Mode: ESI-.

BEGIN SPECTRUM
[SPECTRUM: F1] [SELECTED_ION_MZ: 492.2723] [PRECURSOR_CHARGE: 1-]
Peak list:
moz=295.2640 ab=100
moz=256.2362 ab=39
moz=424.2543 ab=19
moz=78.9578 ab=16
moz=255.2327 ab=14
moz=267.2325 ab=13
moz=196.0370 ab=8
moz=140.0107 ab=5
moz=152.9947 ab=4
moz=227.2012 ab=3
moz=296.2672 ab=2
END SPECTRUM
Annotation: Best ion formula, uncertain: C23H43NO8P-. (p = 0.55) The spectrum may be mixed. Retention time: 10.2 min. Collision energy 40.
Assigned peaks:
m/z 78.9578 O3P-
m/z 140.0107 C2H7NO4P-
m/z 152.9947 C3H6O5P-
m/z 196.0370 C5H11NO5P-
m/z 255.2327 C16H31O2-
m/z 267.2325 C17H31O2-
m/z 295.2640 C19H35O2-
Possible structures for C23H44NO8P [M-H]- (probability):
CCCCCCC=CCCCCCCCC(=O)NCCOP(=O)(O)OCC(O)COC(C)=O, p=4%
CCCCCCCCC=CCCCCCCCC(=O)OCCOP(=O)(O)OCC(N)C(=O)O, p=4%
CCCCCCC1CC1CCCCCCCC(=O)OCC(COP(=O)(O)OCCN)OC=O (in silico), p=3%
not listed, p=89%

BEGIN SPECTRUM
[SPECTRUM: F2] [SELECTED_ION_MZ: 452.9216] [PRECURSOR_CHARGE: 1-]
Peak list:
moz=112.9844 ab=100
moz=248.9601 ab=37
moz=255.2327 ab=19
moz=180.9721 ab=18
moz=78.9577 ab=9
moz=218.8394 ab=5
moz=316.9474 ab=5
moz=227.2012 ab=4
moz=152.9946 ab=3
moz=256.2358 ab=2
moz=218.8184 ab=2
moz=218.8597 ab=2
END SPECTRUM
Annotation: Reads as inorganic or metal-containing ion. (p = 0.80). Retention time: 10.2 min. Collision energy 40.

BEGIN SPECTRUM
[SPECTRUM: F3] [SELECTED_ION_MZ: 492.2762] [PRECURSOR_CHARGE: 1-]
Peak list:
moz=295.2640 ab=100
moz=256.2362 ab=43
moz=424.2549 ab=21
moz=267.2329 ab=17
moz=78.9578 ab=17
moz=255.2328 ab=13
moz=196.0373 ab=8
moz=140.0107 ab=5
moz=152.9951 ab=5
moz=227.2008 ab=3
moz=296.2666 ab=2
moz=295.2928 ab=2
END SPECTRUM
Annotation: Best ion formula, uncertain: C23H43NO8P-. (p = 0.55) The spectrum may be mixed. Retention time: 10.3 min. Collision energy 40.
Assigned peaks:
m/z 78.9578 O3P-
m/z 140.0107 C2H7NO4P-
m/z 152.9951 C3H6O5P-
m/z 196.0373 C5H11NO5P-
m/z 255.2328 C16H31O2-
m/z 267.2329 C17H31O2-
m/z 295.2640 C19H35O2-
Possible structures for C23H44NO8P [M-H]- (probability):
CCCCCCC=CCCCCCCCC(=O)NCCOP(=O)(O)OCC(O)COC(C)=O, p=4%
CCCCCCCCC=CCCCCCCCC(=O)OCCOP(=O)(O)OCC(N)C(=O)O, p=4%
CCCCCCC1CC1CCCCCCCC(=O)OCC(COP(=O)(O)OCCN)OC=O (in silico), p=3%
not listed, p=89%

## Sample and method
Sample origin: Edwardsiella tarda
MS platform: Agilent 6470A
Preparation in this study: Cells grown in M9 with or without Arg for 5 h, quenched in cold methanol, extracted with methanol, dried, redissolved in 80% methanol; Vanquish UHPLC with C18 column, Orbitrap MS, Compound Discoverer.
Sample: material: Bacterial cells; medium: M9 minimal medium; treatment: exogenous L-arginine; strain: ATCC 15947; time: 5 h
Project: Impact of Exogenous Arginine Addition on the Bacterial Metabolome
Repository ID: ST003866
